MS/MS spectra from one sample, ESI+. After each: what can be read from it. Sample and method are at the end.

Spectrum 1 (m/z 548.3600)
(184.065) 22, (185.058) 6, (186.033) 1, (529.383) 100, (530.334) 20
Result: Best ion formula, uncertain: C28H53NO7P+. What was isolated is the M+2 isotope of that ion. tR 7.2 min.

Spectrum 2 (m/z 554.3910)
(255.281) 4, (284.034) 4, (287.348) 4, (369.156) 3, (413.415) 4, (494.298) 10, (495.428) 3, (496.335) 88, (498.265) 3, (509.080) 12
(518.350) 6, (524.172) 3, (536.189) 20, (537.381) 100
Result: Best ion formula, uncertain: C26H57N3O7P+. This scan alone may not settle the call. tR 7.3 min.

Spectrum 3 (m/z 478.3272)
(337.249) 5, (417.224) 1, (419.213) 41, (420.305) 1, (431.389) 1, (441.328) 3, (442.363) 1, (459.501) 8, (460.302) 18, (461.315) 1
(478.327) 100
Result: Composition C24H49NO6P+; not identified further. This scan alone may not settle the call. tR 7.3 min.

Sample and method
Organism: Homo sapiens
Instrument: LTQ Velos ETD
Preparation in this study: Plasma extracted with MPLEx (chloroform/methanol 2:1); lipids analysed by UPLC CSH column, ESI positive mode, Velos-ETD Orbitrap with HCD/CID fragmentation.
Material: blood plasma
Clinical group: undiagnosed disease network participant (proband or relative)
Method: LC-MS/MS lipidomics, positive mode
Project: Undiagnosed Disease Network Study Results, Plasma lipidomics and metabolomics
